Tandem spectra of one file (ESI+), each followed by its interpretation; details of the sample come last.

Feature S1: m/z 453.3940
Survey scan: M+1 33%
strong (>30%): 453.3936 [precursor]
medium (5-30%): 81.0698 [C6H9+]
weak (<5%): 57.0699 [C4H9+] 68.0172 71.0853 [C5H11+] 89.0599 95.0853 [C7H11+] 109.1010 [C8H13+] 242.1467 281.9704 311.9405 357.0557 365.0642
Assignment: Ion formula probably C28H53O4+. Confidence 0.78. Retention 13.4 min. Collision energy 23.

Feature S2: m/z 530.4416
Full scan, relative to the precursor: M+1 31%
strong (>30%): 266.1746 [C15H24NO3+] 369.3004 [C22H41O4+ loss of C8H19NO2] 474.5255
medium (5-30%): 239.2417 369.0930 446.4483
Assignment: Ion formula probably C30H60NO6+. Confidence 0.55. Retention 13.4 min. Collision energy 23.

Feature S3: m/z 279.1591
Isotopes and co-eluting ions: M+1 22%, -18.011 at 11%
strong (>30%): 149.0236 [C8H5O3+ loss of C8H18O] 167.0338 [C8H7O4+ loss of C8H16]
medium (5-30%): 64.9424 120.1487 232.9706
Assignment: Likely formula C16H22O4 ([M+H]+, ion C16H23O4+). Class: Benzene and substituted derivatives. Confidence 0.86. Retention 13.4 min. Collision energy 23.
Structure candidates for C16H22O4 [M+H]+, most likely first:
Octyl hydrogen phthalate, CCCCCCCCOC(=O)c1ccccc1C(=O)O, p=30%
Diisobutyl phthalate, CC(C)COC(=O)c1ccccc1C(=O)OCC(C)C, p=6%
Dibutyl phthalate, CCCCOC(=O)c1ccccc1C(=O)OCCCC, p=4%
not listed, p=60%

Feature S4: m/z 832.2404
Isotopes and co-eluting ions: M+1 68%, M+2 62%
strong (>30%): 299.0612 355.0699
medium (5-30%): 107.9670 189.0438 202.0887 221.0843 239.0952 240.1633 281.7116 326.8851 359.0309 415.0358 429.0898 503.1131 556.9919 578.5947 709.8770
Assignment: Reads as siloxane background ion. Confidence 0.95. Retention 13.4 min. Collision energy 23.

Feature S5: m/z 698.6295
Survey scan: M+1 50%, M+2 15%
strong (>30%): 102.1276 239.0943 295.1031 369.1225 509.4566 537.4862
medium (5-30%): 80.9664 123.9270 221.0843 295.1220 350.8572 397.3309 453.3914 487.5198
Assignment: Composition C42H84NO6+; not identified further. Retention 13.4 min. Collision energy 23.

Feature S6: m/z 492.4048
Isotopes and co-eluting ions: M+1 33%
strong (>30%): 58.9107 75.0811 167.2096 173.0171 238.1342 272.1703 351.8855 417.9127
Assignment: Ion formula probably C30H54NO4+. A better scan would help confirm this. Some main peaks are unassigned, so the spectrum may be mixed. Retention 13.4 min. Collision energy 23.

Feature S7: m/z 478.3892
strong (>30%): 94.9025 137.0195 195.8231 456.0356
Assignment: Ion formula probably C29H52NO4+. Some main peaks are unassigned, so the spectrum may be mixed. The spectrum may be mixed. Retention 13.4 min. Collision energy 23.

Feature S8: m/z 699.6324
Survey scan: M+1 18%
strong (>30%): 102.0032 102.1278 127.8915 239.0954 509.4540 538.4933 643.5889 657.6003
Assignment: Composition C42H84NO6+; not identified further. What was isolated is the M+1 isotope of that ion. Retention 13.4 min. Collision energy 23.

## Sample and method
Source: Homo sapiens
MS platform: Thermo Orbitrap Exploris 240
Preparation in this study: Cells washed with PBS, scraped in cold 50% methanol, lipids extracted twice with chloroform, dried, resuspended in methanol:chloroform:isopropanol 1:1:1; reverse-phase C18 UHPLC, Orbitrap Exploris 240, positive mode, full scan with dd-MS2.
Sample metadata: strain: HFF-hTERT fibroblasts; material: cultured fibroblast cells; treatment: mock infection; time: 48 hours post infection; infection status: Uninfected
Dataset: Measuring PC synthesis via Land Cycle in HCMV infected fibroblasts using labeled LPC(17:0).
